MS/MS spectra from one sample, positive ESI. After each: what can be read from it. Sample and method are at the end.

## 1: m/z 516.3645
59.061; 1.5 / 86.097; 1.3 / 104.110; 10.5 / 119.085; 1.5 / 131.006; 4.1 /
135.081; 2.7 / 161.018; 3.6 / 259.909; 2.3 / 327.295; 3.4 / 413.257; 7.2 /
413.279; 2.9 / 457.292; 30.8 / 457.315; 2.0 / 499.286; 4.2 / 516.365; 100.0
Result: Precursor loses C3H9N to 457.292. By mass alone: 119.085 C9H11+. RT 1.9 min.

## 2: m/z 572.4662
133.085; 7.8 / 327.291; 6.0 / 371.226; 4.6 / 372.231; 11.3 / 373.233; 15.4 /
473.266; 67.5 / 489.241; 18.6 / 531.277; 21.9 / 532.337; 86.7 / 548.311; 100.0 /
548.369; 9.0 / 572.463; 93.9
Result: Best ion formula, uncertain: C29H64NO9+. What was isolated is the M+2 isotope of that ion. RT 1.9 min.

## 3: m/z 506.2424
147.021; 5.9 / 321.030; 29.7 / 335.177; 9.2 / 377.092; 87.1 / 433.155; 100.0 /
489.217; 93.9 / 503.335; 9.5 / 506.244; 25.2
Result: Precursor loses NH3 to 489.217. Ion C23H42NO7P2+, likely [M+NH4]+ of C23H38O7P2; structure open. RT 2.1 min.
Possible structures for C23H38O7P2 [M+NH4]+ (probability): CC(C)(C)c1cc(C(C)(C)C)c(OP2OCC3(CO2)COP(=O)(O)OC3)c(C(C)(C)C)c1 (in silico), p=0.18; something else, p=0.82

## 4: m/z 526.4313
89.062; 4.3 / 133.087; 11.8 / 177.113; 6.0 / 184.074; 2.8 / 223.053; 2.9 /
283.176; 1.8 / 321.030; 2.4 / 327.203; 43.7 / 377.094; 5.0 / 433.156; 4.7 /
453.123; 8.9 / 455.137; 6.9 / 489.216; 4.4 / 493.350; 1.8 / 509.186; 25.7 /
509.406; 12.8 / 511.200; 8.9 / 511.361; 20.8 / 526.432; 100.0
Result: Precursor loses NH3 to 509.406. Best ion formula, uncertain: C27H60NO8+. This scan alone may not settle the call. RT 2.1 min.

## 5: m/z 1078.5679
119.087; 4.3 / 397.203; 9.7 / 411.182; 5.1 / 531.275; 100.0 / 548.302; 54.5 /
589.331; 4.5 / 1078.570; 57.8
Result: Best ion formula, uncertain: C66H80NO12+. This ion alone may not settle the call. Some main peaks are unassigned, so the spectrum may be mixed. RT 2.1 min.

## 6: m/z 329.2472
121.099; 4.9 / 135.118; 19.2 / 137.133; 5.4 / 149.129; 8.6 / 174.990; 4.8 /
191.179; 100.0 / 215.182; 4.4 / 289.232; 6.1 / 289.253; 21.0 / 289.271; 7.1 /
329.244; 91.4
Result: By mass alone: 137.133 C10H17+. Tentative formulas, best first: C22H33O2+ (35% of fragment height). RT 2.1 min.

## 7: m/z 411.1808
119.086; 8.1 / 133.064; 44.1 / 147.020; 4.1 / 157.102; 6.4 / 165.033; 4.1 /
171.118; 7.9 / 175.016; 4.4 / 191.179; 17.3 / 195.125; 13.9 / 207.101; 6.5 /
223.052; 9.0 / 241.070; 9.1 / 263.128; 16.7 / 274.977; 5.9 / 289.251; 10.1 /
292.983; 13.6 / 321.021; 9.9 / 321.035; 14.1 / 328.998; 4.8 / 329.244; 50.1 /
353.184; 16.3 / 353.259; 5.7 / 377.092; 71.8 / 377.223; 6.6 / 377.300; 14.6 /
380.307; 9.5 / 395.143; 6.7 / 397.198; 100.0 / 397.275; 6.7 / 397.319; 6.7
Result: By mass alone: 171.118 C13H15+, 157.102 C12H13+, 119.086 C9H11+. RT 2.1 min.

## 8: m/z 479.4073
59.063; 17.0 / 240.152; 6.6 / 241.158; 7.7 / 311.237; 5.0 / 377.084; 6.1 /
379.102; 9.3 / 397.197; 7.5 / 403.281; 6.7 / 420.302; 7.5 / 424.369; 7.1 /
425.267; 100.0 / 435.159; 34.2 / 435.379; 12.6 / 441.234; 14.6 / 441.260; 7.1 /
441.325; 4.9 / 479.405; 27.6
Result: Best ion formula, uncertain: C25H55N2O6+. This ion alone may not settle the call. Some main peaks are unassigned, so the spectrum may be mixed. RT 2.1 min.

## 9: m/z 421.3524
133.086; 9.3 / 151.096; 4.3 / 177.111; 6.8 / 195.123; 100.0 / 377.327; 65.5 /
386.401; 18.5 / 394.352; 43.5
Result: Ion C23H49O6+, likely [M+H]+ of C23H48O6; structure open. Likely class: Organooxygen compounds. RT 2.1 min.
Possible structures for C23H48O6 [M+H]+ (probability): 2-[2-[2-[2-(2-tridecoxyethoxy)ethoxy]ethoxy]ethoxy]ethanol, CCCCCCCCCCCCCOCCOCCOCCOCCOCCO, p=0.50; CC(C)CCCCCCCCCCOCCOCCOCCOCCOCCO, p=0.06; something else, p=0.44

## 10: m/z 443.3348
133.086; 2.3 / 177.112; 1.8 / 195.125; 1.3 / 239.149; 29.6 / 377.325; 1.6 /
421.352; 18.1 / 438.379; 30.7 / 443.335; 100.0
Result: The ion is C23H48NaO6+. This ion alone may not settle the call. RT 2.2 min.

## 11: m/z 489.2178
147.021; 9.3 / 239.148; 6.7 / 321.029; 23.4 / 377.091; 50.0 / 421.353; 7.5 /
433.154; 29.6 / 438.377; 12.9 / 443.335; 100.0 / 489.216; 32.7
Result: Precursor loses C4H8 to 433.154. Best ion formula, uncertain: C23H39O7P2+. This ion alone may not settle the call. RT 2.2 min.

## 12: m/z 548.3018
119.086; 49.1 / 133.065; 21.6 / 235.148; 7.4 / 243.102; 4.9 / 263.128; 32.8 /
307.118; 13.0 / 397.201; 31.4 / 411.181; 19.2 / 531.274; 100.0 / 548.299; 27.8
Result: Precursor loses NH3 to 531.274. Ion C33H42NO6+, likely [M+NH4]+ of C33H38O6; structure open. RT 2.2 min.

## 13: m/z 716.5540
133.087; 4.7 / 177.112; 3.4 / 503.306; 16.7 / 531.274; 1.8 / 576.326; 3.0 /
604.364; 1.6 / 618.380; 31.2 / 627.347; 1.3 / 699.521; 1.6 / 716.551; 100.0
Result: Ion C36H78NO12+, likely [M+NH4]+ of C36H74O12; structure open. RT 2.2 min.

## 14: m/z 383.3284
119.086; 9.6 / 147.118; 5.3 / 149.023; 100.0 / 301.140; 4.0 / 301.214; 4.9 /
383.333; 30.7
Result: By mass alone: 147.118 C11H15+, 119.086 C9H11+. RT 2.2 min.

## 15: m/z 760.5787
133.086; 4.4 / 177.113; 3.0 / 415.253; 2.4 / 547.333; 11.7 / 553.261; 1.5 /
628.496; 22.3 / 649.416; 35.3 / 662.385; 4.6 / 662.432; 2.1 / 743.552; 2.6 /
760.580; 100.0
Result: Best ion formula, uncertain: C38H82NO13+. RT 2.2 min.

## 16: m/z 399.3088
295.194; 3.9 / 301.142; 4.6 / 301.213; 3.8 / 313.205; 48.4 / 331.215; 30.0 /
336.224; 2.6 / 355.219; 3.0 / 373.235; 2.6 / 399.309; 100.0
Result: Best ion formula, uncertain: C21H44NaO5+. This scan alone may not settle the call. RT 2.2 min.

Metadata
Run type: pooled QC
Dataset: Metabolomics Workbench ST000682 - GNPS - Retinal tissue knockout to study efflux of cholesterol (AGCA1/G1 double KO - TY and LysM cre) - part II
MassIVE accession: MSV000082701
